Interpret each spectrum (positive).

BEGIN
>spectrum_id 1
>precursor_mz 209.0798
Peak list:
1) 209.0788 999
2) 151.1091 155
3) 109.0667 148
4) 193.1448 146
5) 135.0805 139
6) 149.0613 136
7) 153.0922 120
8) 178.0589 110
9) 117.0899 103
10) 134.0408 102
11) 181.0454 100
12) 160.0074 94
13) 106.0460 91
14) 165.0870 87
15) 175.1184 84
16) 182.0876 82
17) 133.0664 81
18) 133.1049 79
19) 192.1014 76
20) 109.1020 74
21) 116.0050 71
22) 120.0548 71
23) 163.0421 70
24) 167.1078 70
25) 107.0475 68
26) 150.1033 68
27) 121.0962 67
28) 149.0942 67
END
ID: Ion formula probably C9H14NaO4+. A better scan would help confirm this. RT = 2.4 min

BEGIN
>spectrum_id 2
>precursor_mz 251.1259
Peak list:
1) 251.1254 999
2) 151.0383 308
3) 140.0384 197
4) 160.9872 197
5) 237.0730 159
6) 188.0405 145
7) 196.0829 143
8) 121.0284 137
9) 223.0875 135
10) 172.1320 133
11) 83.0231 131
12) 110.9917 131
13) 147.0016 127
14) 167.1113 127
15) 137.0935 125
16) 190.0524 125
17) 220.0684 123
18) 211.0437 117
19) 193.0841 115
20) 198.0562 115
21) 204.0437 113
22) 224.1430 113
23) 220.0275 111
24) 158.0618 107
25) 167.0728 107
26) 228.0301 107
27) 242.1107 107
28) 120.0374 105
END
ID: Ion formula probably C12H20NaO4+. Another ion of the same compound would help confirm this. Much of the strong signal is not assigned to this ion. RT = 2.2 min

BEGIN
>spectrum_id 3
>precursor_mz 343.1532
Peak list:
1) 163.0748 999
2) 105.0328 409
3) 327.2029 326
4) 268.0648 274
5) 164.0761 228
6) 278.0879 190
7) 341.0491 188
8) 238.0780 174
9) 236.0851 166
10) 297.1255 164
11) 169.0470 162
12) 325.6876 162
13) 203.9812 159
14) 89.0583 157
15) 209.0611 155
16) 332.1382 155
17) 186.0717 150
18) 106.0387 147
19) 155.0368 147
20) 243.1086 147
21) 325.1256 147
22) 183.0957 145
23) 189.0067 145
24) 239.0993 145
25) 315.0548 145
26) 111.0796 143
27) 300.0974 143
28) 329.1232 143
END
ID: The ion is C20H23O5+. A better scan would help confirm this. Much of the strong signal is not assigned to this ion. RT = 2.1 min

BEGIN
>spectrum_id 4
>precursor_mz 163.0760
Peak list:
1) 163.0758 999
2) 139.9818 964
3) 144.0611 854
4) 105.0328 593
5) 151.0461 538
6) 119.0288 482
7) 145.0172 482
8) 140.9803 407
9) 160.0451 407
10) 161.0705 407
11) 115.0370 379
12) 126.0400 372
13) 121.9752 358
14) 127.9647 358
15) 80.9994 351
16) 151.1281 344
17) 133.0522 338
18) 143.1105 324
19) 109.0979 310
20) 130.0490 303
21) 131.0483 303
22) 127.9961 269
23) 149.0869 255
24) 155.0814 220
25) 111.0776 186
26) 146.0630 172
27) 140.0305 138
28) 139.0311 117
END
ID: Ion formula probably C10H11O2+. A better scan would help confirm this. Much of the strong signal is not assigned to this ion. RT = 2.2 min

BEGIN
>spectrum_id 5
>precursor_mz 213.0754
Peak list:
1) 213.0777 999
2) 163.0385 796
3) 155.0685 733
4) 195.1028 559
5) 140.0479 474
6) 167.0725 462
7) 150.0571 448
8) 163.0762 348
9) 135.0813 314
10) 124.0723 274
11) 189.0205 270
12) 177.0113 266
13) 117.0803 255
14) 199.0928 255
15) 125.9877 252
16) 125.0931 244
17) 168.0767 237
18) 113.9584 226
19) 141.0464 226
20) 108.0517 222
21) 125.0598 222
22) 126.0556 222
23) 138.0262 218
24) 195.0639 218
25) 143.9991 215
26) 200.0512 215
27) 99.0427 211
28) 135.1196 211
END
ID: Ion formula probably C10H13O5+. Much of the strong signal is not assigned to this ion. RT = 2.2 min

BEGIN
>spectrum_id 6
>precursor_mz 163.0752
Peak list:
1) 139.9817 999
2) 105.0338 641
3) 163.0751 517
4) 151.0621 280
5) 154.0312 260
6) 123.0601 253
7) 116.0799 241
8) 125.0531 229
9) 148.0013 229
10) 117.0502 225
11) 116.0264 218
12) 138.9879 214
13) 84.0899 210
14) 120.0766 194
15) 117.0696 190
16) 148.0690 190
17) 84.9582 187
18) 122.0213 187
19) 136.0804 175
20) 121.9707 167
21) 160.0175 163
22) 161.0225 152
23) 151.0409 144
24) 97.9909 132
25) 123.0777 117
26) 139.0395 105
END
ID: Ion formula probably C10H11O2+. A better scan would help confirm this. Much of the strong signal is not assigned to this ion. RT = 2.2 min

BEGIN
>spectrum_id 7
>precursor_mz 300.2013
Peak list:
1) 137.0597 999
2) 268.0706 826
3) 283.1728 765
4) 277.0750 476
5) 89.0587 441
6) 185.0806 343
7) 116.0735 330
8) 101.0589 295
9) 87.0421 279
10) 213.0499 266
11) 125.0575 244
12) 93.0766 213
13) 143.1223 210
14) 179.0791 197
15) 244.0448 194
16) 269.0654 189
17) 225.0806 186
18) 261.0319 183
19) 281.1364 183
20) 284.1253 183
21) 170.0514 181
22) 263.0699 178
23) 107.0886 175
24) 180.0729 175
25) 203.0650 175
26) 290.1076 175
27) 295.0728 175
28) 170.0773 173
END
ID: The ion is C12H30NO7+. A better scan would help confirm this. Much of the strong signal is not assigned to this ion. RT = 2.3 min

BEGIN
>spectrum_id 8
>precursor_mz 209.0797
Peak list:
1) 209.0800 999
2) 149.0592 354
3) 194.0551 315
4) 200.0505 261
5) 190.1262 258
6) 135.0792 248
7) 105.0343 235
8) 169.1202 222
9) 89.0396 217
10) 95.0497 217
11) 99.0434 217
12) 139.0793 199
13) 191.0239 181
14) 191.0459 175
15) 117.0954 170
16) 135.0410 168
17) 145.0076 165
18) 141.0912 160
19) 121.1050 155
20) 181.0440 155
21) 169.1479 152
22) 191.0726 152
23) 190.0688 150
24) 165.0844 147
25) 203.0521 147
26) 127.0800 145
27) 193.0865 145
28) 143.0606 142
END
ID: Ion formula probably C9H14NaO4+. A better scan would help confirm this. RT = 2.3 min

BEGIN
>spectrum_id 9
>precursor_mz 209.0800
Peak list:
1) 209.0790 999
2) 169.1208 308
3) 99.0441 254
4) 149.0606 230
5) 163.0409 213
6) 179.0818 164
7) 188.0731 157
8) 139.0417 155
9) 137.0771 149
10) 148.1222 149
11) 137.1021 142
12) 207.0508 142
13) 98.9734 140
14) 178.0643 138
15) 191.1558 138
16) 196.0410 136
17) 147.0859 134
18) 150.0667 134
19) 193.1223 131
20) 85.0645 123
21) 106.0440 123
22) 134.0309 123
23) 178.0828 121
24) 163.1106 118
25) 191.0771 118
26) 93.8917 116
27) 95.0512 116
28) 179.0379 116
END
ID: Ion formula probably C9H14NaO4+. A better scan would help confirm this. Much of the strong signal is not assigned to this ion. RT = 2.4 min

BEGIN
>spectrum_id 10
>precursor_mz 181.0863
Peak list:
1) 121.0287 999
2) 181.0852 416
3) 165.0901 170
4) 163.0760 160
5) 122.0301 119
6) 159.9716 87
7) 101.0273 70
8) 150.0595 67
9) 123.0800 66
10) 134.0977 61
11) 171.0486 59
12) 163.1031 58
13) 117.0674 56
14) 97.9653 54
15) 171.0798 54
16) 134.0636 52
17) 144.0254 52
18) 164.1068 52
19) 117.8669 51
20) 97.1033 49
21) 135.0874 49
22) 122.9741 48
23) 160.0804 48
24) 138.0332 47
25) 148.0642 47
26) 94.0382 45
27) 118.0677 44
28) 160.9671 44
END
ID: Likely formula C10H12O3 ([M+H]+, ion C10H13O3+). RT = 2.3 min.
Assigned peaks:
  121.0287 C7H5O2+ (C3H8O lost)
  123.0800 C8H11O+ (C2H2O2 lost)
  163.0760 C10H11O2+ (H2O lost)
  181.0852 C10H13O3+ (precursor)
Ranked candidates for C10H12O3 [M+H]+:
  Isopropylparaben, CC(C)OC(=O)c1ccc(O)cc1: 0.10
  Propyl 2-furanacrylate, CCCOC(=O)C=Cc1ccco1: 0.04
  not listed: 0.86

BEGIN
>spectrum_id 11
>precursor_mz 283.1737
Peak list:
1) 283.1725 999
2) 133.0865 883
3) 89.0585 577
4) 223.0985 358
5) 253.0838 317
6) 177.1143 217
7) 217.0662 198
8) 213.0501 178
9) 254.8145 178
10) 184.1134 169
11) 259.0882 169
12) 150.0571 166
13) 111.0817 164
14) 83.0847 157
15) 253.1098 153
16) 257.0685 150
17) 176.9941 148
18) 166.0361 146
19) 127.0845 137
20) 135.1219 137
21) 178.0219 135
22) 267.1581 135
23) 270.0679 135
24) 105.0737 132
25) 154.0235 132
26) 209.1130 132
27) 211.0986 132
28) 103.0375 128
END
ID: The ion is C12H27O7+. A better scan would help confirm this. Much of the strong signal is not assigned to this ion. RT = 2.2 min

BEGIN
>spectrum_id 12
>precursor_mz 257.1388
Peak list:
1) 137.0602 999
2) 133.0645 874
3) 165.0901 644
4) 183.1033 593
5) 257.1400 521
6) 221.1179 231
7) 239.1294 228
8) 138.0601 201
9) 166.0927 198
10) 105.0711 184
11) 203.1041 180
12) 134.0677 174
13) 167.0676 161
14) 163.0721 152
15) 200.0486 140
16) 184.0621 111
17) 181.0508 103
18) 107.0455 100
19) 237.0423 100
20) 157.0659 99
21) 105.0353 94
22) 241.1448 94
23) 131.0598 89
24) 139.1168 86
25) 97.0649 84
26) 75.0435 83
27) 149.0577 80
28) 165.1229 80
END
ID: Likely formula C13H20O5 ([M+H]+, ion C13H21O5+). RT = 2.4 min.
Assigned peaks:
  75.0435 C3H7O2+
  97.0649 C6H9O+
  105.0711 C8H9+
  133.0645 C9H9O+
  137.0602 C8H9O2+
  157.0659 C11H9O+
  165.0901 C10H13O2+ (C3H8O3 lost)
  183.1033 C10H15O3+ (C3H6O2 lost)
  221.1179 C13H17O3+ (2 H2O lost)
  239.1294 C13H19O4+ (H2O lost)
  257.1400 C13H21O5+ (precursor)
Ranked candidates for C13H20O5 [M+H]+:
  2-[4-(3-Hydroxypropyl)-2-methoxyphenoxy]-1,3-propanediol, COc1cc(CCCO)ccc1OC(CO)CO: 0.20
  1-[4-(3-hydroxypropyl)-2-methoxyphenoxy]propane-1,3-diol, COc1cc(CCCO)ccc1OC(O)CCO: 0.04
  not listed: 0.76

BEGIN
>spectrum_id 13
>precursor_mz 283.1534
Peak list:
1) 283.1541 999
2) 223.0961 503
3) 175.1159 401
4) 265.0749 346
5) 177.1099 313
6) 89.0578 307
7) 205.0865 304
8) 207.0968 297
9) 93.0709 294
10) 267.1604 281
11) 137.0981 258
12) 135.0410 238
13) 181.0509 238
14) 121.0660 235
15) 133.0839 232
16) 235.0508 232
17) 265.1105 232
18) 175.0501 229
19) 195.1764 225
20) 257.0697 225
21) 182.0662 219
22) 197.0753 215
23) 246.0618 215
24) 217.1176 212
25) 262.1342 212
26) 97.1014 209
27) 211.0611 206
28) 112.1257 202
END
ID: Ion formula probably C15H23O5+. A better scan would help confirm this. Much of the strong signal is not assigned to this ion. RT = 2.2 min

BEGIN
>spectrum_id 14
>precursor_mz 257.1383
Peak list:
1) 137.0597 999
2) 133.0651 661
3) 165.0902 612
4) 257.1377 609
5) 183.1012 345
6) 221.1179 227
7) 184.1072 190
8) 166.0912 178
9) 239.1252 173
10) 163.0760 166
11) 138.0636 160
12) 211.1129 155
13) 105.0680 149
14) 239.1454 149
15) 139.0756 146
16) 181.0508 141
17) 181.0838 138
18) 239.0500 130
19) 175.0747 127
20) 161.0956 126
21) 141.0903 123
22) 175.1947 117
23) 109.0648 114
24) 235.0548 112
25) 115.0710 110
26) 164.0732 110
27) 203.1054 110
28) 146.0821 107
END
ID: Ion formula probably C13H21O5+. RT = 2.4 min.
Assigned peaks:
  109.0648 C7H9O+
  133.0651 C9H9O+
  137.0597 C8H9O2+
  139.0756 C8H11O2+
  141.0903 C8H13O2+
  161.0956 C11H13O+ (C2H8O4 lost)
  163.0760 C10H11O2+ (C3H10O3 lost)
  165.0902 C10H13O2+ (C3H8O3 lost)
  175.0747 C11H11O2+ (C2H10O3 lost)
  183.1012 C10H15O3+ (C3H6O2 lost)
  203.1054 C13H15O2+ (3 H2O lost)
  221.1179 C13H17O3+ (2 H2O lost)
  257.1377 C13H21O5+ (precursor)

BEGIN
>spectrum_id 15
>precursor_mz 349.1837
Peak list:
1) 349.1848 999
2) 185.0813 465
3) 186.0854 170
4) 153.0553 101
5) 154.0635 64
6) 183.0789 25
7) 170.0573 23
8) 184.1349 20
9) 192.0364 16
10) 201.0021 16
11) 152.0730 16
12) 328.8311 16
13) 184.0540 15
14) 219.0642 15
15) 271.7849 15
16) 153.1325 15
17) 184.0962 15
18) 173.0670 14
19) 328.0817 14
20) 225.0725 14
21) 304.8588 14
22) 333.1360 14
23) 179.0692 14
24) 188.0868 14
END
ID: Tentatively heptaethylene glycol, OCCOCCOCCOCCOCCOCCOCCO or a related isomer (C14H30O8, [M+Na]+). Another ion of the same compound would help confirm this. RT = 2.4 min.
Assigned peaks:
  153.0553 C8H9O3+
  185.0813 C9H13O4+
  349.1848 C14H30NaO8+ (precursor)

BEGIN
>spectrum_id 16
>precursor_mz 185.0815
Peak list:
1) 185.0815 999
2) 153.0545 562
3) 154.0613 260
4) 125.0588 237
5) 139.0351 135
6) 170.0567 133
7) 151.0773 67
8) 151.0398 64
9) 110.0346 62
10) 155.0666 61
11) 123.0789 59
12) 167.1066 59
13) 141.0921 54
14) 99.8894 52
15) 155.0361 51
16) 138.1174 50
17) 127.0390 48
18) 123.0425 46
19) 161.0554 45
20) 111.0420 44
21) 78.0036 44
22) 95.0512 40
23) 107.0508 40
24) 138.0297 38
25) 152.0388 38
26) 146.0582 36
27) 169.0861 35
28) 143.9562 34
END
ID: Likely formula C9H12O4 ([M+H]+, ion C9H13O4+). A better scan would help confirm this. RT = 2.3 min.
Assigned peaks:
  125.0588 C7H9O2+ (C2H4O2 lost)
  127.0390 C6H7O3+ (C3H6O lost)
  141.0921 C8H13O2+ (CO2 lost)
  151.0398 C8H7O3+ (CH6O lost)
  153.0545 C8H9O3+ (CH4O lost)
  185.0815 C9H13O4+ (precursor)
Ranked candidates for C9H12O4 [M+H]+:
  3,4,5-Trimethoxyphenol, COc1cc(O)cc(OC)c1OC: 0.40
  2,4,5-trimethoxyphenol, COc1cc(OC)c(OC)cc1O: 0.06
  2,3,5-trimethoxyphenol, COc1cc(O)c(OC)c(OC)c1: 0.05
  2,4,6-Trimethoxyphenol, COc1cc(OC)c(O)c(OC)c1: 0.03
  not listed: 0.46

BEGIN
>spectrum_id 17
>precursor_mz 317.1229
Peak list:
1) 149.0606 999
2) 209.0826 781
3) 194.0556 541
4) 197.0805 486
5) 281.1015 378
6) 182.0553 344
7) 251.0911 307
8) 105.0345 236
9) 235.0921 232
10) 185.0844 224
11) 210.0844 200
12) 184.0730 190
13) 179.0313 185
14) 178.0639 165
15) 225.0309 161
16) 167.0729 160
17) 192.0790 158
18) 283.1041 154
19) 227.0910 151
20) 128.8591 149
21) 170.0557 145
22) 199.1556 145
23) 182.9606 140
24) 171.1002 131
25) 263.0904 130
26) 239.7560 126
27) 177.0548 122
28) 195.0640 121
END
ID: Likely formula C14H20O8 ([M+H]+, ion C14H21O8+). RT = 2.2 min.
Assigned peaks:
  105.0345 C7H5O+
  149.0606 C9H9O2+
  171.1002 C9H15O3+
  195.0640 C10H11O4+
  197.0805 C10H13O4+
  209.0826 C11H13O4+
  227.0910 C11H15O5+ (C3H6O3 lost)
  251.0911 C13H15O5+ (CH6O3 lost)
  263.0904 C14H15O5+ (3 H2O lost)
  281.1015 C14H17O6+ (2 H2O lost)

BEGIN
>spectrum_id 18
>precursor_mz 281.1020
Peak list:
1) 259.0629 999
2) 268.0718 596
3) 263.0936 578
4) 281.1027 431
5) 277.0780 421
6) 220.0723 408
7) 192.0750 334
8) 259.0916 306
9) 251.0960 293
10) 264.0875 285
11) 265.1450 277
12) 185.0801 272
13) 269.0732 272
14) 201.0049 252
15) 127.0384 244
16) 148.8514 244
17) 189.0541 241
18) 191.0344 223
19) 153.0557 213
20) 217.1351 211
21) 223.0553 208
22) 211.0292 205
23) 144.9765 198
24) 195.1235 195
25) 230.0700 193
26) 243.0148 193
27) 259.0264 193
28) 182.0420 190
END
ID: Ion formula probably C14H17O6+. May be an in-source fragment. Much of the strong signal is not assigned to this ion. RT = 2.4 min

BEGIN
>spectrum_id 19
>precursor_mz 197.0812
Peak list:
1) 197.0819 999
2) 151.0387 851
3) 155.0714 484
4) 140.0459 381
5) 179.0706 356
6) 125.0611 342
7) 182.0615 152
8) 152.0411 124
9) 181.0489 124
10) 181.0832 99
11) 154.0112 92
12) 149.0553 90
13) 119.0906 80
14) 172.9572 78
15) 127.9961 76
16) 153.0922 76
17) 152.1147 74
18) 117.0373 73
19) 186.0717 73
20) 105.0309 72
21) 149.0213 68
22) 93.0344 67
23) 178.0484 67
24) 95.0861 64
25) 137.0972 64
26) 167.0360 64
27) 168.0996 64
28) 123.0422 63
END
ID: Likely formula C10H12O4 ([M+H]+, ion C10H13O4+). RT = 2.4 min.
Assigned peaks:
  93.0344 C6H5O+
  95.0861 C7H11+
  125.0611 C7H9O2+ (C3H4O2 lost)
  151.0387 C8H7O3+ (C2H6O lost)
  153.0922 C9H13O2+ (CO2 lost)
  155.0714 C8H11O3+ (C2H2O lost)
  179.0706 C10H11O3+ (H2O lost)
  181.0489 C9H9O4+ (CH4 lost)
  197.0819 C10H13O4+ (precursor)

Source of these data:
Species: Homo sapiens
Acquired on: maXis (Bruker Daltonics maXis series)
Preparation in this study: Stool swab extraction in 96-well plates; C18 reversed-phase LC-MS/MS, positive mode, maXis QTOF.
Sample metadata: material: human stool
Dataset: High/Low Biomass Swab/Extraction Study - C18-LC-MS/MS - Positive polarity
